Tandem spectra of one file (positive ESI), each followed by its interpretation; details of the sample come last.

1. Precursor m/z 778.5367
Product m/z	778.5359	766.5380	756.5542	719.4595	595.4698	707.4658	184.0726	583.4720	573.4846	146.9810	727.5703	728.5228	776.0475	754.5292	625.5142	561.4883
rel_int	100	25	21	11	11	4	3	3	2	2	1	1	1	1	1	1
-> Tentatively the lipid PC 34:3 (C42H78NO8P, [M+Na]+). Confidence 0.56. Retention time: 6.1 min.
Fragment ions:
- 778.5359 precursor
- 719.4595 C39H69NaO8P+ (C3H9N lost)
- 707.4658 C38H69NaO8P+ (C4H9N lost)
- 146.9810 C2H5NaO4P+

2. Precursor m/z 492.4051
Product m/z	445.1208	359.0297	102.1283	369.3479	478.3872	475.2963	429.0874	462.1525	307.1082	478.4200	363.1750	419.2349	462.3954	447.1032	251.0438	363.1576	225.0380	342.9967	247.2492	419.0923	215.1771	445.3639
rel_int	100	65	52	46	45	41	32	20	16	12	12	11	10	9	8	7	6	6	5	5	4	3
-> Precursor loses CH2O to 462.3954. Fragments with one fitting formula: 102.1283 C6H16N+. No confident formula. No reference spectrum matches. Retention time: 6.1 min.

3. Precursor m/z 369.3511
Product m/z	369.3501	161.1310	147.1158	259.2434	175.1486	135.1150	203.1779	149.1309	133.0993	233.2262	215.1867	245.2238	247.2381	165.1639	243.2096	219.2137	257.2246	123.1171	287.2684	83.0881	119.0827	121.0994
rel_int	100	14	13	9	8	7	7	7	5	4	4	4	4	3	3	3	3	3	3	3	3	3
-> Ion formula C27H45+; adduct and structure open. This scan alone may not settle the call. Retention time: 6.1 min.

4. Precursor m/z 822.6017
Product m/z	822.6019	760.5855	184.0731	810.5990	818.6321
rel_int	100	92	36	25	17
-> Tentative composition C47H85NO8P+. Retention time: 6.8 min.

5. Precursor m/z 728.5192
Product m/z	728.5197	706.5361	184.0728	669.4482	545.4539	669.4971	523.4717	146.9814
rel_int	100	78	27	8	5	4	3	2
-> Ion formula C38H76NNaO8P+; adduct and structure open. Another ion of the same compound would help confirm this. Retention time: 6.1 min.

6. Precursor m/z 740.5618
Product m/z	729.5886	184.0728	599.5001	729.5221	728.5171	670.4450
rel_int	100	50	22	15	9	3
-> Tentative composition C42H79NO7P+. This scan alone may not settle the call. Retention time: 6.1 min.

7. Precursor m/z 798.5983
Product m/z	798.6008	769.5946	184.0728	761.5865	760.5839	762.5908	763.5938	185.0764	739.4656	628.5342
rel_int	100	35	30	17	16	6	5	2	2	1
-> Tentative composition C45H85NO8P+. Confidence 0.52. Retention time: 6.8 min.
Fragment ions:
- 798.6008 precursor
- 760.5839 C42H83NO8P+ (C3H2 lost)
- 184.0728 C5H15NO4P+

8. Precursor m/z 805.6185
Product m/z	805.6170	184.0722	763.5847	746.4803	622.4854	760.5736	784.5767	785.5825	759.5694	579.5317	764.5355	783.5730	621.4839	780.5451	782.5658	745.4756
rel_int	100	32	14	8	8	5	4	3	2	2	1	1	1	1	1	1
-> Likely the lipid SM 42:6;O2 (C47H85N2O6P, [M+H]+). This scan alone may not settle the call. Confidence 0.72. Retention time: 6.4 min.
Fragment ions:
- 805.6170 precursor
- 759.5694 C46H80O6P+ (CH6N2 lost)
- 184.0722 C5H15NO4P+

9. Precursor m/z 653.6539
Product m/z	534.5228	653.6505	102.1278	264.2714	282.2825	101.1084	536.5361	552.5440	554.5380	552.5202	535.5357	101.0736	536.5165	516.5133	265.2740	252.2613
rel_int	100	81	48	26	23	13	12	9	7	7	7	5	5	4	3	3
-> Fragments with one fitting formula: 102.1278 C6H16N+, 101.1084 C5H13N2+. Formula candidates: C41H85N2O3+ (53% of fragment height). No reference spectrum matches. Retention time: 7.2 min.

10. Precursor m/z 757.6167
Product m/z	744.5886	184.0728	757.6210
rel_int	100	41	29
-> Ion formula C43H86N2O6P+; adduct and structure open. Some main peaks are unassigned, so the spectrum may be mixed. Retention time: 6.8 min.

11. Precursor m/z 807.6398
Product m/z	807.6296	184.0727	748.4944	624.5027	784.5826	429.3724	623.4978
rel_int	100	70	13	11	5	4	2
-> Tentatively the lipid SM 42:5;O2 (C47H87N2O6P, [M+H]+). Confidence 0.69. Retention time: 6.7 min.
Fragment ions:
- 807.6296 precursor
- 429.3724 C29H49O2+
- 184.0727 C5H15NO4P+

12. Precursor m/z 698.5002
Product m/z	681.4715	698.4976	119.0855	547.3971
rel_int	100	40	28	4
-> Tentative composition C42H68NO7+. Confidence 0.58. Retention time: 6.2 min.
Chance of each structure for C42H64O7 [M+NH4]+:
- CCCCCCCCCCCCCCCCCC(=O)OCC(O)C1OC(c2ccc(C)c(C)c2)OC2COC(c3ccc(C)c(C)c3)OC21: 14%
- other: 86%
Fragment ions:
- 698.4976 precursor
- 681.4715 C42H65O7+ (NH3 lost)
- 547.3971 C33H55O6+
- 119.0855 C9H11+

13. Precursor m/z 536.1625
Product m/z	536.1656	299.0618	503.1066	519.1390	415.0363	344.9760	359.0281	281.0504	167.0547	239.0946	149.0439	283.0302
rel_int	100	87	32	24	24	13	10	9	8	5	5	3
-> Likely siloxane background ion. Confidence 0.95. Retention time: 7.0 min.

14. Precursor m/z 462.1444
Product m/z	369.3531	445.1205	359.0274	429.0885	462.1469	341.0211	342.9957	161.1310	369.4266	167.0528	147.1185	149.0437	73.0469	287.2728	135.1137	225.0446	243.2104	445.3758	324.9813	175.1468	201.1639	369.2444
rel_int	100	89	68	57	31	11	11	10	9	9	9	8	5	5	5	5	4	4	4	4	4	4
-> Likely siloxane background ion. Confidence 0.95. Retention time: 6.1 min.

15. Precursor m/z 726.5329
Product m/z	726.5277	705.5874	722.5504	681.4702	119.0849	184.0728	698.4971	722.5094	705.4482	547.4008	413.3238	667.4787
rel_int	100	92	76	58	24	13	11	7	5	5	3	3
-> Precursor loses C2H4 to 698.4971, C2H7N to 681.4702. No confident formula. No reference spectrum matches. Retention time: 6.2 min.

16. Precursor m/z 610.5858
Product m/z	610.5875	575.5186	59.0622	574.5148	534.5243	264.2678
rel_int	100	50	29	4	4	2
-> Likely inorganic or metal-containing ion. This scan alone may not settle the call. Confidence 0.78. Retention time: 7.2 min.

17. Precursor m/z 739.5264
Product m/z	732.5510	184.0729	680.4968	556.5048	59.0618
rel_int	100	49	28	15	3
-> Tentative composition C37H76N2O10P+. Retention time: 6.2 min.

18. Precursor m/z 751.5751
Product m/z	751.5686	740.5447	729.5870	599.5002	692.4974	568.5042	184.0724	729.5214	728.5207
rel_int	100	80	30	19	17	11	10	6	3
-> Ion formula C41H81N2NaO6P+; adduct and structure open. Retention time: 6.1 min.

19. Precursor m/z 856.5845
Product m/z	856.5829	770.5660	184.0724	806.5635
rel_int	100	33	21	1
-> Tentative composition C50H83NO8P+. Retention time: 6.2 min.

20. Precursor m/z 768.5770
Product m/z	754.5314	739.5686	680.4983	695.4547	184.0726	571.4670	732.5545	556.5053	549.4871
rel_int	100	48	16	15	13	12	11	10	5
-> Tentative composition C40H83NO10P+. This scan alone may not settle the call. Retention time: 6.2 min.

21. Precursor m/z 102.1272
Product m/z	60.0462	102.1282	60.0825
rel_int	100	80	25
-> Tentative composition C6H16N+. This scan alone may not settle the call. Retention time: 6.8 min.

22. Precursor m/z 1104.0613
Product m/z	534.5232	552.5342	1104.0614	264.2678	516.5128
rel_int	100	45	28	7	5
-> Tentative composition C70H139N2O6+. Some main peaks are unassigned, so the spectrum may be mixed. Retention time: 7.2 min.

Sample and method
Source: Mus musculus
Sample metadata: material: plasma; time: 10 months; treatment: maternal control diet, no BPA
Title: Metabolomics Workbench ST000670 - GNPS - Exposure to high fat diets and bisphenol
